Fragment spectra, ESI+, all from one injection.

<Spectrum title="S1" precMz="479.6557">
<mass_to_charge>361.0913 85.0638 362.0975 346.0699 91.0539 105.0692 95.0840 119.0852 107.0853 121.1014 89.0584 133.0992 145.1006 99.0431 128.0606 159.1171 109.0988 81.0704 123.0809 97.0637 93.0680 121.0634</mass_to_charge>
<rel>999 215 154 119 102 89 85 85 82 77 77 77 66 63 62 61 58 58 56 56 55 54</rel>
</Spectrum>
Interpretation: Low-mass fragments fit 159.1171 C12H15+, 123.0809 C8H11O+, 121.1014 C9H13+, 119.0852 C9H11+, 107.0853 C8H11+, 91.0539 C7H7+, 81.0704 C6H9+. Retention time: 9.0 min.

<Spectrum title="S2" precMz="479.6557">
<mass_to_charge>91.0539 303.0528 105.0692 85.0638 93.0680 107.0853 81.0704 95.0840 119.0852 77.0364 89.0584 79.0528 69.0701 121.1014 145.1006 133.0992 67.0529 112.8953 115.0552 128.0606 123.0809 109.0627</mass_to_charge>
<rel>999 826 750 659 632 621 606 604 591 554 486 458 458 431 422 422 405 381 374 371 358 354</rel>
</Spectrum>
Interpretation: Low-mass fragments fit 123.0809 C8H11O+, 121.1014 C9H13+, 119.0852 C9H11+, 107.0853 C8H11+, 91.0539 C7H7+, 81.0704 C6H9+, 69.0701 C5H9+. Often a marker: 91.0539 (benzyl or tropylium); isomers are possible. Retention time: 9.1 min.

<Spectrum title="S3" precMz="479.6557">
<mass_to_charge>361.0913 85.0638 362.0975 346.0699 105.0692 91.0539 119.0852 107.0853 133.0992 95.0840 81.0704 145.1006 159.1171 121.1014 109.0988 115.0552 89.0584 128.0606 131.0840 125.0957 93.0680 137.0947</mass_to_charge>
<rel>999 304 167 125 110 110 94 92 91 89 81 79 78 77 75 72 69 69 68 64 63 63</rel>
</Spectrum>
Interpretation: Low-mass fragments fit 159.1171 C12H15+, 125.0957 C8H13O+, 121.1014 C9H13+, 119.0852 C9H11+, 107.0853 C8H11+, 91.0539 C7H7+, 81.0704 C6H9+. Retention time: 9.1 min.

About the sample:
Source given for the study: Water
Preparation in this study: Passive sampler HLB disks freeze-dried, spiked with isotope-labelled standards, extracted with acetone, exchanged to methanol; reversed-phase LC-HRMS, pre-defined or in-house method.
Method: in-house method, reversed-phase LC-HRMS
Material: river water passive sampler extract
Keywords: Network
